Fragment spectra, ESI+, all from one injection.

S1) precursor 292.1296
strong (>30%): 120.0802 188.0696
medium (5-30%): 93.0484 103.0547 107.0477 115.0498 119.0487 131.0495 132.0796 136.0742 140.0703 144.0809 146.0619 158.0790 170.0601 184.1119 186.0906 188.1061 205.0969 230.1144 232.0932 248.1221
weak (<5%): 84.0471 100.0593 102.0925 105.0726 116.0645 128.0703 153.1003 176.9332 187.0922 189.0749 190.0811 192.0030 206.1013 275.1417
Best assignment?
Best ion formula, uncertain: C14H18N3O4+. A better scan would help confirm this. (p = 0.72). RT 1.3 min.

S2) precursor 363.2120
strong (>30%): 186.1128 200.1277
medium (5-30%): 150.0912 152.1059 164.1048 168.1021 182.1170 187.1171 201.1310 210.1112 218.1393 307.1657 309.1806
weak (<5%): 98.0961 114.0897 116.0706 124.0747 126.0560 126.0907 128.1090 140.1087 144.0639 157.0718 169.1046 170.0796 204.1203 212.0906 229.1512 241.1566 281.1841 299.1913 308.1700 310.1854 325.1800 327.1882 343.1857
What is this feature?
Losses from the precursor: 3 H2O to 309.1806. Ion C16H31N2O7+, likely [M+H]+ of C16H30N2O7; structure open. (p = 0.88). RT 1.4 min.

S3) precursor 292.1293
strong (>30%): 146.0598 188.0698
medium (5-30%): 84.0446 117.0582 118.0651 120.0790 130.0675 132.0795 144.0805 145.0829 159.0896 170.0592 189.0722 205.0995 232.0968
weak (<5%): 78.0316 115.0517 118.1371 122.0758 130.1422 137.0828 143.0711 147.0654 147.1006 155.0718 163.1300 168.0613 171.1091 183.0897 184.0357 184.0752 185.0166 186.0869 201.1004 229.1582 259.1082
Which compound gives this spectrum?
[M+H]+ of C14H17N3O4; a weak lead is NC(CO)C(=O)NC(Cc1c[nH]c2ccccc12)C(=O)O or something close to it. (p = 0.65). RT 1.4 min.
Ranked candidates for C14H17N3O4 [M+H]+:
65% NC(CO)C(=O)NC(Cc1c[nH]c2ccccc12)C(=O)O
35% other

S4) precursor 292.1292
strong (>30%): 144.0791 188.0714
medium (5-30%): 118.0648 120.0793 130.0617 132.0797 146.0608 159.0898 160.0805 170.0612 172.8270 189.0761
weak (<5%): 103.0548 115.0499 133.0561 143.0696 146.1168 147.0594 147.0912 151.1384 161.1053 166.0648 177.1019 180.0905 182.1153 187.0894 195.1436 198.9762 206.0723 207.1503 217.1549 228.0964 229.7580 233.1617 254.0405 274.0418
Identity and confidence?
Best ion formula, uncertain: C14H18N3O4+. A better scan would help confirm this. RT 1.4 min.

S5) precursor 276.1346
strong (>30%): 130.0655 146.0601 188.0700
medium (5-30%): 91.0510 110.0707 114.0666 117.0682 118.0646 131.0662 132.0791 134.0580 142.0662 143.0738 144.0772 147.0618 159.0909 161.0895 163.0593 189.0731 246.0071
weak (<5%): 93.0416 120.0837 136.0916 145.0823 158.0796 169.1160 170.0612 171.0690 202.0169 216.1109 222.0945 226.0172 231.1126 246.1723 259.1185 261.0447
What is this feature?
[M+H]+ of C14H17N3O3; a weak lead is Alanyl-tryptophan, CC(N)C(=O)NC(Cc1c[nH]c2ccccc12)C(=O)O or something close to it. (p = 0.68). RT 1.5 min.
Ranked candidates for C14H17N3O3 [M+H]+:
68% Alanyl-tryptophan, CC(N)C(=O)NC(Cc1c[nH]c2ccccc12)C(=O)O
32% other

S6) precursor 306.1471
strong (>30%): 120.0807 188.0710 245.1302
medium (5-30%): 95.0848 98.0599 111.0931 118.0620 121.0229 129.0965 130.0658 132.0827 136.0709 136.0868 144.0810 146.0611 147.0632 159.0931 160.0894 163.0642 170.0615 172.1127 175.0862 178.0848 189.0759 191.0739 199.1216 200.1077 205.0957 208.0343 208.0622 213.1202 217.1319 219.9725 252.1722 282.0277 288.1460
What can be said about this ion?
Small ions: 144.0810 C10H10N+, 120.0807 C8H10N+, 98.0599 C5H8NO+. Possible markers: 120.0807 (phenylalanine immonium). RT 1.5 min.

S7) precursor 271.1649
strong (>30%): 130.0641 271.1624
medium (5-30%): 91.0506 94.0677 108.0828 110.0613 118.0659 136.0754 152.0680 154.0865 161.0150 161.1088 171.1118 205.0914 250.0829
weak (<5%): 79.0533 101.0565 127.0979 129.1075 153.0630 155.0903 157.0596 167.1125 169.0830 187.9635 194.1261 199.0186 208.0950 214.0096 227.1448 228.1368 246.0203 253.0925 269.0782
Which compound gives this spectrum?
Small ions: 154.0865 C8H12NO2+, 136.0754 C8H10NO+. Tentative formulas, best first: C13H23N2O4+ 0.22. RT 1.6 min.

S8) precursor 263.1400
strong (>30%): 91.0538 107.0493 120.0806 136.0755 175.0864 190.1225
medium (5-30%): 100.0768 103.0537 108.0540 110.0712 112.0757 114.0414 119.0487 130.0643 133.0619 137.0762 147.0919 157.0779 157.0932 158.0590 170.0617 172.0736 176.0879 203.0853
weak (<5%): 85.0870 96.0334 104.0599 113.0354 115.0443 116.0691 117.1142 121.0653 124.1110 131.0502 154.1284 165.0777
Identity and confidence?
Best ion formula, uncertain: C14H19N2O3+. A better scan would help confirm this. (p = 0.73). RT 1.6 min.

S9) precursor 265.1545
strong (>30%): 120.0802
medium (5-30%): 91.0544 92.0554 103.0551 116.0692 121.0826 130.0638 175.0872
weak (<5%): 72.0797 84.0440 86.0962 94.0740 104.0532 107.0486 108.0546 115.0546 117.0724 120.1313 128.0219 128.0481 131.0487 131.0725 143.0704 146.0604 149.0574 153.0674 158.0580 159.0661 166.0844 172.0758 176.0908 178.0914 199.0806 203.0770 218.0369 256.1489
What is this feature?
Ion C14H21N2O3+, likely [M+H]+ of C14H20N2O3; structure open. A better scan would help confirm this. (p = 0.84). RT 1.8 min.
Ranked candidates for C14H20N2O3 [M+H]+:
4% 2-(butylcarbamoylamino)-3-phenylpropanoic acid, CCCCNC(=O)NC(Cc1ccccc1)C(=O)O
4% Phenamide, CC(C)(N)CC(=O)NC(Cc1ccccc1)C(=O)O
3% 2-(butan-2-ylcarbamoylamino)-3-phenylpropanoic acid, CCC(C)NC(=O)NC(Cc1ccccc1)C(=O)O
89% other

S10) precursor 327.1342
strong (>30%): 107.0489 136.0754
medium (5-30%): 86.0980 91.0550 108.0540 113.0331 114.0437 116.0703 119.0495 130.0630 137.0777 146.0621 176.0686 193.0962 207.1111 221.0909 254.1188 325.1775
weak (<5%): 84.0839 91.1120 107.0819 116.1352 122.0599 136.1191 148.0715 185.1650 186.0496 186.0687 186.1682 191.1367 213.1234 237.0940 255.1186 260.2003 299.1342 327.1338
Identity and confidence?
Ion C18H19N2O4+, likely [M+H]+ of C18H18N2O4; structure open. A better scan would help confirm this. (p = 0.83). RT 1.8 min.
Ranked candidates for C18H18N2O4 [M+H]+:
38% O=C1NC(Cc2ccc(O)cc2)C(=O)NC1Cc1ccc(O)cc1
62% other

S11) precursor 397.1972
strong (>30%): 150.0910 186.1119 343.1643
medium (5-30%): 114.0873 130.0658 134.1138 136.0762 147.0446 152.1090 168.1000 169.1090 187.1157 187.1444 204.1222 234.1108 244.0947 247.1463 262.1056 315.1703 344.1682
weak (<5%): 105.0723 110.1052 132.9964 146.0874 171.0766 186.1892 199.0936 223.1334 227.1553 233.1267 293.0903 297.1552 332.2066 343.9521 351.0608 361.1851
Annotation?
Losses from the precursor: 3 H2O to 343.1643. Small ions: 150.0910 C9H12NO+. RT 1.9 min.

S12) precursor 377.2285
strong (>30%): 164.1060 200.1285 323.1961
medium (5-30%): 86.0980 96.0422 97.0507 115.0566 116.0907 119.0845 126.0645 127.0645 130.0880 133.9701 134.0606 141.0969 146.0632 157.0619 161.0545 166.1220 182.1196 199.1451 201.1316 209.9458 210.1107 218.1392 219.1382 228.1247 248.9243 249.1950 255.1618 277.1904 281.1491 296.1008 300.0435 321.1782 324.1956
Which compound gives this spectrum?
Losses from the precursor: 3 H2O to 323.1961. Small ions: 119.0845 C9H11+, 97.0507 C3H5N4+. Tentative formulas, best first: C17H33N2O7+ 0.08. RT 1.9 min.

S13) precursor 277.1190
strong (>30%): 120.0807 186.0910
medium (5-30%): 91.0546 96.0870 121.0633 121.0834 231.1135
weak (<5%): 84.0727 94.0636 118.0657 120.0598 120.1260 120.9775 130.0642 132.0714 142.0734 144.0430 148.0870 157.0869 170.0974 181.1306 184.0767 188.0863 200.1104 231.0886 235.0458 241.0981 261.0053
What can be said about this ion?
Ion C14H17N2O4+, likely [M+H]+ of C14H16N2O4; structure open. A better scan would help confirm this. (p = 0.88). RT 2.0 min.

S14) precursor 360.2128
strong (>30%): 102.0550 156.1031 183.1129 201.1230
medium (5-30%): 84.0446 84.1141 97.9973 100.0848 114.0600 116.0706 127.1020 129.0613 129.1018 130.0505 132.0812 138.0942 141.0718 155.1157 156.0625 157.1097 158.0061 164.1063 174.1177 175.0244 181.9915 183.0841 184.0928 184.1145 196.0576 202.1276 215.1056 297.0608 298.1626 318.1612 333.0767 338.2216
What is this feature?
Best ion formula, uncertain: C16H30N3O6+. (p = 0.54). RT 2.1 min.
Ranked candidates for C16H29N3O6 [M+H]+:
7% Glu-Val-Leu, CC(C)CC(NC(=O)C(NC(=O)C(N)CCC(=O)O)C(C)C)C(=O)O
7% Glu-Val-Ile, CCC(C)C(NC(=O)C(NC(=O)C(N)CCC(=O)O)C(C)C)C(=O)O
4% Asp-Ile-Leu, CCC(C)C(NC(=O)C(N)CC(=O)O)C(=O)NC(CC(C)C)C(=O)O
82% other

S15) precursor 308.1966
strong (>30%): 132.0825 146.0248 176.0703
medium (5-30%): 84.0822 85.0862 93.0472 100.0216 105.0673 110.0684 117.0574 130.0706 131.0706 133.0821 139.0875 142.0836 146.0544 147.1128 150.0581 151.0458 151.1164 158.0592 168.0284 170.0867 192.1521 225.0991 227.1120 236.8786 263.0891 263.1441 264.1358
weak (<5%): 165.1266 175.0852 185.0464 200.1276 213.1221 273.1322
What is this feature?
Ion C16H26N3O3+, likely [M+H]+ of C16H25N3O3; structure open. (p = 0.77). RT 2.2 min.

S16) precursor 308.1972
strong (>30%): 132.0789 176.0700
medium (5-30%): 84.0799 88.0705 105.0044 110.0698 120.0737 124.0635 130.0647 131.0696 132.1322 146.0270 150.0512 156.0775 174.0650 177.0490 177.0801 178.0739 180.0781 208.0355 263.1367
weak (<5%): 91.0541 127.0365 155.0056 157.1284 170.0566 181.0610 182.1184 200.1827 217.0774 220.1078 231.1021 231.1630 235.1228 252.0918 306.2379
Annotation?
Best ion formula, uncertain: C16H26N3O3+. (p = 0.54). RT 2.2 min.

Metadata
Source: Mus musculus
Acquired on: impact
Method: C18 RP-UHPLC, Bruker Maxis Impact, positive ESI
Extract: methanol-water (1:1)
Health: healthy
Material: caecum tissue
Project: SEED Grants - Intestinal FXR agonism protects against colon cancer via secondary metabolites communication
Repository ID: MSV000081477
